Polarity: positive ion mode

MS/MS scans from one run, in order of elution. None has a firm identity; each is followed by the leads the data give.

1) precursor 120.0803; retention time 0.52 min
+++, over 20%	120.081 [C8H10N+ (precursor)]
++, 5 to 20%	103.053 [C8H7+ (loss of NH3)]
+, up to 5%	91.056
Result: The ion is C8H10N+. A better scan would help confirm this. Estimated probability 0.92.

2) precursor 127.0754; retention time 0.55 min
+++, over 20%	127.075 [C7H11O2+ (precursor)],83.049 [C5H7O+ (loss of C2H4O)],81.070 [C6H9+ (loss of CH2O2)],109.027
++, 5 to 20%	99.080 [C6H11O+ (loss of CO)],109.064 [C7H9O+ (loss of H2O)],84.959,85.030,108.044,78.997,81.033 [C5H5O+ (loss of C2H6O)]
+, up to 5%	99.045,112.026,83.026,84.054,99.021,114.004,104.031
Result: [M+H]+ of C7H10O2; best candidate, uncertain: 2-(Ethoxymethyl)furan, CCOCc1ccco1. A better scan would help confirm this. Estimated probability 0.54.
Chance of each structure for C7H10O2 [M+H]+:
  2-(Ethoxymethyl)furan, CCOCc1ccco1, p=54%
  5-methylhex-4-ene-2,3-dione, CC(=O)C(=O)C=C(C)C, p=10%
  5-methyl-3-oxohex-4-enal, CC(C)=CC(=O)CC=O, p=3%
  something else, p=33%

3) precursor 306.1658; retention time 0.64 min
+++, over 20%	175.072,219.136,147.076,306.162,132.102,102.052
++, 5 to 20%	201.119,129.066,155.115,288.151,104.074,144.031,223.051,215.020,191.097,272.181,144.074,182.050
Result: Best ion formula, uncertain: C12H24N3O6+.

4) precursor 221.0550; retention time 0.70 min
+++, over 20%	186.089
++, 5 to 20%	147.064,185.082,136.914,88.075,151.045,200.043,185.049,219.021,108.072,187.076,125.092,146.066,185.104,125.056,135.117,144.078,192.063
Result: Unassigned.

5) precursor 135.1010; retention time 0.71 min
+++, over 20%	89.059 [C4H9O2+ (loss of C2H6O)],135.101 [C6H15O3+ (precursor)]
++, 5 to 20%	117.089
+, up to 5%	118.038
Result: [M+H]+ of C6H14O3, probably 2-(2-Ethoxyethoxy)ethanol, CCOCCOCCO. Class: Organooxygen compounds. Estimated probability 0.80.
Chance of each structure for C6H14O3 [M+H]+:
  2-(2-Ethoxyethoxy)ethanol, CCOCCOCCO, p=80%
  something else, p=20%

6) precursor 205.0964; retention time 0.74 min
+++, over 20%	188.070 [C11H10NO2+ (loss of NH3)],146.059 [C9H8NO+ (loss of C2H5NO)],141.099,132.083
++, 5 to 20%	205.099,163.046,187.094,189.051,130.048,91.057,148.056,186.009,86.060 [C4H8NO+],174.054 [C10H8NO2+ (loss of CH5N)],196.065,115.053 [C9H7+ (loss of C2H6N2O2)],149.033 [C7H5N2O2+ (loss of C4H8)],151.074
Result: Best ion formula, uncertain: C11H13N2O2+. Estimated probability 0.84.
Chance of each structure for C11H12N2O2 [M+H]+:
  Tryptophan, NC(Cc1c[nH]c2ccccc12)C(=O)O, p=19%
  something else, p=81%

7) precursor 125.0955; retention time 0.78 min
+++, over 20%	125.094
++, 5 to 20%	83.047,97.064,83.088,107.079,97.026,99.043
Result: Best ion formula, uncertain: C8H13O+. A better scan would help confirm this.

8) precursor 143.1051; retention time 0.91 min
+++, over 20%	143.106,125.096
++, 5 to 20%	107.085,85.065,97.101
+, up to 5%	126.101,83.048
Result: Small ions: 125.096 C8H13O+, 97.101 C7H13+, 85.065 C5H9O+.

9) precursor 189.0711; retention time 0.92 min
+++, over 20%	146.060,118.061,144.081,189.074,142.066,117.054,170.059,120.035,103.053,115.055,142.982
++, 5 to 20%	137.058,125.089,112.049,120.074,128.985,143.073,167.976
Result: Small ions: 103.053 C8H7+.

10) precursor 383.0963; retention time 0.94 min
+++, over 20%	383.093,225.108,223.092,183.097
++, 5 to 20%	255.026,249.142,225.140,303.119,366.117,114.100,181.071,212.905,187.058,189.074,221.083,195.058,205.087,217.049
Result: Best ion formula, uncertain: C15H20NaO10+. A better scan would help confirm this.

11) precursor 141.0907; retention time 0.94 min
+++, over 20%	97.064 [C6H9O+ (loss of C2H4O)],141.090 [C8H13O2+ (precursor)],127.049
++, 5 to 20%	95.085 [C7H11+ (loss of CH2O2)],81.069 [C6H9+ (loss of C2H4O2)],118.047,109.042,123.082,85.062,113.093,125.095,100.037,112.081,112.047,124.038,93.070 [C7H9+ (loss of CH4O2)],77.037,133.052
Result: The ion is C8H13O2+. A better scan would help confirm this. Estimated probability 0.97.

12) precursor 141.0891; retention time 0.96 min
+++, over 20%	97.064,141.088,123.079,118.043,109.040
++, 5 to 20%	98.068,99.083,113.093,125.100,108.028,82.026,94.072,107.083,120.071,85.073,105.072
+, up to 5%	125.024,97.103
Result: Small ions: 97.064 C6H9O+.

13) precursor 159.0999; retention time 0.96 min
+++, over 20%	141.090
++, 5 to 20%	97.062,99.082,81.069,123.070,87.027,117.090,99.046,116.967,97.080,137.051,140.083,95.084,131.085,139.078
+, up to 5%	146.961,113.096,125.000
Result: Neutral losses: H2O to 141.090. Small ions: 81.069 C6H9+.

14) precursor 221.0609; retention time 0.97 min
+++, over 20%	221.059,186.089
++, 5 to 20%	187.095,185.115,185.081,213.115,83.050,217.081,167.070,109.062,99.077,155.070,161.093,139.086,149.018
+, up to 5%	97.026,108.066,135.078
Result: Small ions: 108.066 C3H10NO3+.

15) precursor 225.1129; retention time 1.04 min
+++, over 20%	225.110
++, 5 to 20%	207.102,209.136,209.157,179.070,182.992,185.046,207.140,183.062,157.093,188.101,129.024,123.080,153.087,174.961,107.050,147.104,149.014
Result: Best ion formula, uncertain: C12H17O4+. A better scan would help confirm this.

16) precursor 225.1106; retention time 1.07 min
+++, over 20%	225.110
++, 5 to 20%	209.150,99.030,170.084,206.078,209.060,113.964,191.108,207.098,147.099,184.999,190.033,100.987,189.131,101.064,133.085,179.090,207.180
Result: Best ion formula, uncertain: C10H18NaO4+. A better scan would help confirm this.

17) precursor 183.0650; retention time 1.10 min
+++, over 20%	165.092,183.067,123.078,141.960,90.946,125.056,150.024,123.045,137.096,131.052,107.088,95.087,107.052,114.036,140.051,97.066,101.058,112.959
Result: Likely formula C9H10O4 ([M+H]+, ion C9H11O4+).

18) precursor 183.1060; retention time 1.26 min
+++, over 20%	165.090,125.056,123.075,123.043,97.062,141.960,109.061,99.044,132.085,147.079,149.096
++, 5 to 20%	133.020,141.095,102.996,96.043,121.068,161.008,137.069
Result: Neutral losses: C2H2O to 141.095.

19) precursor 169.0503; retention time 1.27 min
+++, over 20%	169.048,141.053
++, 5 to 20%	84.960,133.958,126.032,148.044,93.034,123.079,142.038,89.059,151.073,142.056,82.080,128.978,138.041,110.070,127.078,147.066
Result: Best ion formula, uncertain: C8H9O4+. A better scan would help confirm this.

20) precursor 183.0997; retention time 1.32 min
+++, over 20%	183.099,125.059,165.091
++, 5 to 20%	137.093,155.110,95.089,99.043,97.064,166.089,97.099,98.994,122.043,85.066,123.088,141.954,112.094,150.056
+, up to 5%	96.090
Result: Neutral losses: C3H2O3 to 97.099. Small ions: 165.091 C10H13O2+, 97.064 C6H9O+.

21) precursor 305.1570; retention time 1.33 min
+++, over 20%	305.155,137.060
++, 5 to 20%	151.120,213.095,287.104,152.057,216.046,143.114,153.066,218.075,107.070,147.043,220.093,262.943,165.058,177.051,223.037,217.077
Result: Best ion formula, uncertain: C12H26NaO7+. Another ion of the same compound would help confirm this.

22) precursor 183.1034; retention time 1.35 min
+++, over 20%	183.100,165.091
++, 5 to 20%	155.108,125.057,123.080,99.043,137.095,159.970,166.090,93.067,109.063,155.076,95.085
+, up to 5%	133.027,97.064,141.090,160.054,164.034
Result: Neutral losses: CO to 155.108. Small ions: 123.080 C8H11O+, 95.085 C7H11+.

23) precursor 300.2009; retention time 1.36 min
+++, over 20%	283.174 [C12H27O7+ (loss of NH3)],133.087,89.057
++, 5 to 20%	284.173,177.112,221.062,165.059,115.075 [C6H11O2+],167.080,175.103,179.070,162.997,207.097,102.130,123.078,147.084,298.284,278.112
Result: [M+NH4]+ of C12H26O7; best candidate, uncertain: Hexaethylene glycol, OCCOCCOCCOCCOCCOCCO. Estimated probability 0.56.
Chance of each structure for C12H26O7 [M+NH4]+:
  Hexaethylene glycol, OCCOCCOCCOCCOCCOCCO, p=56%
  something else, p=44%

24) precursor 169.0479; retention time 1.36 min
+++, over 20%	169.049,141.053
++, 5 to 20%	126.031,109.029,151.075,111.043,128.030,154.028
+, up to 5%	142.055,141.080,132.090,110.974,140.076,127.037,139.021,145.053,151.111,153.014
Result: Neutral losses: CO to 141.053.

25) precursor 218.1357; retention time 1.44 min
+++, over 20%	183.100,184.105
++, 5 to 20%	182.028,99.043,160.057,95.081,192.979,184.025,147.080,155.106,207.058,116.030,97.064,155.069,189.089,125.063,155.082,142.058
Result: No annotation.
